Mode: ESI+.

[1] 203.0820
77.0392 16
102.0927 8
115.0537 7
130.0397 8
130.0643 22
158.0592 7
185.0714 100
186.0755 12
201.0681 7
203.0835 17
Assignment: [M+H]+ of C11H10N2O2, probably Vasicinone, O=c1c2ccccc2nc2n1CCC2O. Likely class: Diazanaphthalenes. A better scan would help confirm this. tR 1037 s.
Possible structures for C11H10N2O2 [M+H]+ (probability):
Vasicinone, O=c1c2ccccc2nc2n1CCC2O 0.82
none of these 0.18

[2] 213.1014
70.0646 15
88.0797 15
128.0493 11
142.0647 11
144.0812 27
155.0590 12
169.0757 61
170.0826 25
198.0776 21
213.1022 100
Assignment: Fragments: 169.0757 C11H9N2+, 144.0812 C10H10N+, 70.0646 C4H8N+. [M+H]+ of C13H12N2O, probably Harmine, COc1ccc2c(c1)[nH]c1c(C)nccc12. Likely class: Harmala alkaloids. tR 1027 s.
Possible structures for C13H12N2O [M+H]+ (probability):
Harmine, COc1ccc2c(c1)[nH]c1c(C)nccc12 0.84
none of these 0.16

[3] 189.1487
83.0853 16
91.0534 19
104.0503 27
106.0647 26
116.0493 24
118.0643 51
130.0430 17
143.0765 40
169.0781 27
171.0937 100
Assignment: Tentative composition C10H21O3+. A better scan would help confirm this. Some main peaks are unassigned, so the spectrum may be mixed. tR 1018 s.

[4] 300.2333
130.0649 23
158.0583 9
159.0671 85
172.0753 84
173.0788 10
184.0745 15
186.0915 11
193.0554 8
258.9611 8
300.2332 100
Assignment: C20H30NO+; most likely C20H29NO as [M+H]+. No structure assigned. Likely class: Quinolines and derivatives. A better scan would help confirm this. tR 1030 s.
Possible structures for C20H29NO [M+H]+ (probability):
2-Undecyl-4(1H)-quinolinone, CCCCCCCCCCCc1cc(=O)c2ccccc2[nH]1 0.29
1-methyl-2-n-decylquinolin-4(1h)-one, CCCCCCCCCCc1cc(=O)c2ccccc2n1C 0.04
none of these 0.67

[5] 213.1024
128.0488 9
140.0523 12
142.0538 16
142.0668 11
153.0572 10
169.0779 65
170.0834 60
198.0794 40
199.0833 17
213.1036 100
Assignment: Ion formula C13H13N2O+; adduct and structure open. A better scan would help confirm this. tR 1024 s.

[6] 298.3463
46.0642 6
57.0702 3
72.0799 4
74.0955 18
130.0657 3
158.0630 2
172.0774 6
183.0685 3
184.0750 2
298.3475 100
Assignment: Assigned ions: 74.0955 C4H12N+, 72.0799 C4H10N+, 46.0642 C2H8N+. Ion formula C20H44N+; adduct and structure open. tR 1032 s.

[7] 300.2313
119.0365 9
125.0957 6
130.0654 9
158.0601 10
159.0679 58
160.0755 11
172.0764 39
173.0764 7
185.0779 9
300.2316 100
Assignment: Assigned ions: 172.0764 C11H10NO+, 160.0755 C10H10NO+, 158.0601 C10H8NO+, 130.0654 C9H8N+, 125.0957 C8H13O+. [M+H]+ of C20H29NO; a weak lead is 2-Undecyl-4(1H)-quinolinone, CCCCCCCCCCCc1cc(=O)c2ccccc2[nH]1 or something close to it. Likely class: Quinolines and derivatives. tR 1031 s.
Possible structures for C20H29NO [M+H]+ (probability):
2-Undecyl-4(1H)-quinolinone, CCCCCCCCCCCc1cc(=O)c2ccccc2[nH]1 0.55
none of these 0.45

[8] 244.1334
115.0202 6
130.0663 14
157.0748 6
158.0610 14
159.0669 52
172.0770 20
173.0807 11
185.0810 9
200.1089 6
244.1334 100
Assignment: Tentative composition C15H18NO2+. tR 1031 s.

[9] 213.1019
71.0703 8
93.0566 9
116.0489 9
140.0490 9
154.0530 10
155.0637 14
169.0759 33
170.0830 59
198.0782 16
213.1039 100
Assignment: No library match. No formula scored well. By mass alone: 116.0489 C8H6N+. tR 1028 s.

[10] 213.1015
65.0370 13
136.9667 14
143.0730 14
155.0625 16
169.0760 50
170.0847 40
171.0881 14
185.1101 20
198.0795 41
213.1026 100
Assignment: C13H13N2O+; most likely C13H12N2O as [M+H]+. No structure assigned. A better scan would help confirm this. tR 1041 s.
Possible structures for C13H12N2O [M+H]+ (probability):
Harmine, COc1ccc2c(c1)[nH]c1c(C)nccc12 0.31
6-Methoxyharman, COc1ccc2[nH]c3c(C)nccc3c2c1 0.09
none of these 0.60

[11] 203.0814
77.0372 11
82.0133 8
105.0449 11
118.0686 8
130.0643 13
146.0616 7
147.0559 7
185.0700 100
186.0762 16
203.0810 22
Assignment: Ion formula C11H11N2O2+; adduct and structure open. A better scan would help confirm this. tR 1024 s.

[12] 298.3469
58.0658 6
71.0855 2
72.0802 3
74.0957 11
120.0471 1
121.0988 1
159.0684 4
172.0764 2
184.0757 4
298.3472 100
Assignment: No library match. No formula scored well. By mass alone: 72.0802 C4H10N+, 71.0855 C5H11+, 58.0658 C3H8N+. tR 1035 s.

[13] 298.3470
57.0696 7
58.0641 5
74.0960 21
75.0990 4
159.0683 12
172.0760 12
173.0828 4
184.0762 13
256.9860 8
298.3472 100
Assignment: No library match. No formula scored well. By mass alone: 74.0960 C4H12N+, 57.0696 C4H9+. tR 1032 s.

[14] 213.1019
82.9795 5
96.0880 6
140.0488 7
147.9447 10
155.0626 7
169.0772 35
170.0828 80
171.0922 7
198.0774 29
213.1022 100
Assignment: Ion formula C13H13N2O+; adduct and structure open. A better scan would help confirm this. tR 1026 s.

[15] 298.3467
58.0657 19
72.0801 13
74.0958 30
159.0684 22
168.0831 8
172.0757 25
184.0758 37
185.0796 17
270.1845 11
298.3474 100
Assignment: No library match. No formula scored well. By mass alone: 74.0958 C4H12N+, 58.0657 C3H8N+. tR 1031 s.

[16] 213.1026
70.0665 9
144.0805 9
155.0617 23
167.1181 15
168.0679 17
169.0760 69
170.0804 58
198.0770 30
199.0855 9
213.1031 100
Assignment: Ion formula C13H13N2O+; adduct and structure open. A better scan would help confirm this. tR 1022 s.

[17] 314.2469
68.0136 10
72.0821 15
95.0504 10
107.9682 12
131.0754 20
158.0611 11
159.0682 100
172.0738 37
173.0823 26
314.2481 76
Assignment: C21H32NO+; most likely C21H31NO as [M+H]+. No structure assigned. Likely class: Quinolines and derivatives. A better scan would help confirm this. tR 1038 s.
Possible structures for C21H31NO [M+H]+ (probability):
2-Dodecyl-1H-quinolin-4-one, CCCCCCCCCCCCc1cc(=O)c2ccccc2[nH]1 0.30
CC(C)CCCCCCCCCc1cc(=O)c2ccccc2[nH]1 (in silico) 0.04
2-dodecan-2-yl-1H-quinolin-4-one, CCCCCCCCCCC(C)c1cc(=O)c2ccccc2[nH]1 0.03
none of these 0.63

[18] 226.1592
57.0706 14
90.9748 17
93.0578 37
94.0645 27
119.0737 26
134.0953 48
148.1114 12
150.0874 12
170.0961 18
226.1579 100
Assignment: Peaks explained: 170.0961 C12H12N+, 94.0645 C6H8N+. Ion formula C16H20N+; adduct and structure open. tR 1036 s.

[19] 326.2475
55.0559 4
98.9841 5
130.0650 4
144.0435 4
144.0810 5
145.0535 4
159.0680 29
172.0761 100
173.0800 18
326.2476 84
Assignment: C22H32NO+; most likely C22H31NO as [M+H]+. No structure assigned. A better scan would help confirm this. tR 1028 s.
Possible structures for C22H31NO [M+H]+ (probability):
2-[(Z)-dodec-7-enyl]-1-methylquinolin-4-one, CCCCC=CCCCCCCc1cc(=O)c2ccccc2n1C 0.06
2-[(Z)-dodec-5-enyl]-1-methylquinolin-4-one, CCCCCCC=CCCCCc1cc(=O)c2ccccc2n1C 0.04
none of these 0.90

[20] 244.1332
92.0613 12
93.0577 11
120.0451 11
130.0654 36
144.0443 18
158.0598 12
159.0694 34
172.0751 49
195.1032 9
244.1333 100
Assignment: C15H18NO2+; most likely C15H17NO2 as [M+H]+. No structure assigned. tR 1031 s.

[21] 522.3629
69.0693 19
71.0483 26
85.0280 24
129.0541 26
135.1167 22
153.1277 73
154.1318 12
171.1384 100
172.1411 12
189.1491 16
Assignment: [M+NH4]+ of C26H48O9; a weak lead is Rha-C10-C10, CCCCCCCC(CC(=O)O)OC(=O)CC(CCCCCCC)OC1OC(C)C(O)C(O)C1O or something close to it. Likely class: Fatty Acyls. tR 1019 s.
Possible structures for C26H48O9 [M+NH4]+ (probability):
Rha-C10-C10, CCCCCCCC(CC(=O)O)OC(=O)CC(CCCCCCC)OC1OC(C)C(O)C(O)C1O 0.51
none of these 0.49

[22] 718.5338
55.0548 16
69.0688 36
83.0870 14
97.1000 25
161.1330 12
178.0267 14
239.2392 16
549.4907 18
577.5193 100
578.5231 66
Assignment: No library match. No formula scored well. By mass alone: 161.1330 C12H17+, 55.0548 C4H7+. tR 1034 s.

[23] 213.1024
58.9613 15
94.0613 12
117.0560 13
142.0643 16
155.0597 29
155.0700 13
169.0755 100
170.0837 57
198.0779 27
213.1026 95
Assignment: C13H13N2O+; most likely C13H12N2O as [M+H]+. No structure assigned. A better scan would help confirm this. tR 1040 s.
Possible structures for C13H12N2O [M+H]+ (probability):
Harmine, COc1ccc2c(c1)[nH]c1c(C)nccc12 0.35
6-Methoxyharman, COc1ccc2[nH]c3c(C)nccc3c2c1 0.09
none of these 0.56

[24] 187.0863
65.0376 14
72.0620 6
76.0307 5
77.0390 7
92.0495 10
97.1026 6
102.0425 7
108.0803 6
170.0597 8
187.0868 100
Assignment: C11H11N2O+; most likely C11H10N2O as [M+H]+. No structure assigned. tR 1024 s.
Possible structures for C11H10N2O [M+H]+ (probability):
2-[(E)-prop-1-enyl]-3H-quinazolin-4-one, CC=Cc1nc2ccccc2c(=O)[nH]1 0.10
Deoxyvasicinone, O=c1c2ccccc2nc2n1CCC2 0.06
1-methylfuro[2,3-b]indolizin-2-amine, Cc1c(N)oc2cc3ccccn3c12 0.03
none of these 0.81

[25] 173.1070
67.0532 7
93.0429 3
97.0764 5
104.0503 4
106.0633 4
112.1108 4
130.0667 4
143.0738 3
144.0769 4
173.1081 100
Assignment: Tentative composition C11H13N2+. tR 1023 s.

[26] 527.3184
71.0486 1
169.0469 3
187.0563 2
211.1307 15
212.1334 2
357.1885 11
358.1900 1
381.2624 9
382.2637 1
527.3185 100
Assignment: Assigned ions: 357.1885 C16H30NaO7+, 211.1307 C10H20NaO3+, 169.0469 C6H10NaO4+, 71.0486 C4H7O+. Likely Rha-C10-C10, CCCCCCCC(CC(=O)O)OC(=O)CC(CCCCCCC)OC1OC(C)C(O)C(O)C1O or a close isomer (C26H48O9, [M+Na]+). Likely class: Fatty Acyls. tR 1019 s.
Possible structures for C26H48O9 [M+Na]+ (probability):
Rha-C10-C10, CCCCCCCC(CC(=O)O)OC(=O)CC(CCCCCCC)OC1OC(C)C(O)C(O)C1O 0.81
none of these 0.19

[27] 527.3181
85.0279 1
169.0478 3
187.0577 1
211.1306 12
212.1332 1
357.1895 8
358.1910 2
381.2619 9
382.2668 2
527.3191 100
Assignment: Assigned ions: 381.2619 C20H38NaO5+, 211.1306 C10H20NaO3+, 187.0577 C6H12NaO5+, 169.0478 C6H10NaO4+, 85.0279 C4H5O2+. Likely Rha-C10-C10, CCCCCCCC(CC(=O)O)OC(=O)CC(CCCCCCC)OC1OC(C)C(O)C(O)C1O or a close isomer (C26H48O9, [M+Na]+). Likely class: Fatty Acyls. tR 1019 s.
Possible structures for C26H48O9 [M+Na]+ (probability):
Rha-C10-C10, CCCCCCCC(CC(=O)O)OC(=O)CC(CCCCCCC)OC1OC(C)C(O)C(O)C1O 0.81
none of these 0.19

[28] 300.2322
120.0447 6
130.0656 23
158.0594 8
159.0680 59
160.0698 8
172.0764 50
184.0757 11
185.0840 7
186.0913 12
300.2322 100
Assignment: [M+H]+ of C20H29NO; a weak lead is 2-Undecyl-4(1H)-quinolinone, CCCCCCCCCCCc1cc(=O)c2ccccc2[nH]1 or something close to it. Likely class: Quinolines and derivatives. tR 1018 s.
Possible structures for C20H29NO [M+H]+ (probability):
2-Undecyl-4(1H)-quinolinone, CCCCCCCCCCCc1cc(=O)c2ccccc2[nH]1 0.56
none of these 0.44

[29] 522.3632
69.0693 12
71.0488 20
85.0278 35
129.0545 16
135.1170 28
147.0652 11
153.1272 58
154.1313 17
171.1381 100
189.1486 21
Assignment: Fragment formulas: 171.1381 C10H19O2+, 153.1272 C10H17O+. Likely Rha-C10-C10, CCCCCCCC(CC(=O)O)OC(=O)CC(CCCCCCC)OC1OC(C)C(O)C(O)C1O or a close isomer (C26H48O9, [M+NH4]+). Likely class: Fatty Acyls. tR 1020 s.
Possible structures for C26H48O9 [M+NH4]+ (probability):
Rha-C10-C10, CCCCCCCC(CC(=O)O)OC(=O)CC(CCCCCCC)OC1OC(C)C(O)C(O)C1O 0.72
none of these 0.28

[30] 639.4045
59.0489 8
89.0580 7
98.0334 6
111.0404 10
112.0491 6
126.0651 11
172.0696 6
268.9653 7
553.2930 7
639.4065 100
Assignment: Tentative composition C33H60NaO10+. A better scan would help confirm this. tR 1040 s.

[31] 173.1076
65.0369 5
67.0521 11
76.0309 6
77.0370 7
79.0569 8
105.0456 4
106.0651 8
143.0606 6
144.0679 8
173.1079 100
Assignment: Main product ions: 143.0606 C9H7N2+, 106.0651 C7H8N+, 105.0456 C6H5N2+. Tentative composition C11H13N2+. tR 1030 s.

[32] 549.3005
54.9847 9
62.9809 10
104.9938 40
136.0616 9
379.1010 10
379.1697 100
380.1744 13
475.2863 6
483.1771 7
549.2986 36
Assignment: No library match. No formula scored well. By mass alone: 136.0616 C5H6N5+. tR 1021 s.

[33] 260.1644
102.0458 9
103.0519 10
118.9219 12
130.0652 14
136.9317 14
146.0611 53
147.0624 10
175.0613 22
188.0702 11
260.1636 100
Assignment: Likely 2-heptyl-3-hydroxy-4(1H)-Quinolone, CCCCCCCc1nc2ccccc2c(O)c1O or a close isomer (C16H21NO2, [M+H]+). tR 1027 s.

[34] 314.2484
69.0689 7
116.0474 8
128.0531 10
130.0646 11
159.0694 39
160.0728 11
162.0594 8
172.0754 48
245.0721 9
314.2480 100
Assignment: Ion formula C21H32NO+; adduct and structure open. A better scan would help confirm this. tR 1039 s.

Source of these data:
Source: Pseudomonas aeruginosa
Mass spectrometer: timsTOF Pro
Sample metadata: strain: isolate ZG8038581181; material: bacterial cell pellet; time: grown to OD600 about 2; extract: methanol; method: reversed-phase C18 LC-MS, ESI positive, timsTOF Pro; medium: LB medium
Project: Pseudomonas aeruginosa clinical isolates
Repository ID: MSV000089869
